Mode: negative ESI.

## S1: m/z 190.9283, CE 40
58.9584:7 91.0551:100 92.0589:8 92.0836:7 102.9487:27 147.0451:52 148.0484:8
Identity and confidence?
Reads as inorganic or metal-containing ion. A better scan would help confirm this. Confidence 0.78. The spectrum may be mixed. It comes off at 11.5 min.

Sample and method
Organism: Canis lupus familiaris
Acquired on: Thermo Q Exactive Orbitrap
Preparation in this study: Serum (100 µL) precipitated with 8:1:1 acetonitrile:methanol:acetone, dried, reconstituted in 0.1% formic acid; reversed-phase C18-PFP UHPLC, Q Exactive Orbitrap, positive and negative ESI separate injections.
Material: serum
Run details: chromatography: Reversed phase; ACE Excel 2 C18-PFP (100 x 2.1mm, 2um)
Title: Canine Diabetes - Preliminary Evaluation of Testing Methods
Accession: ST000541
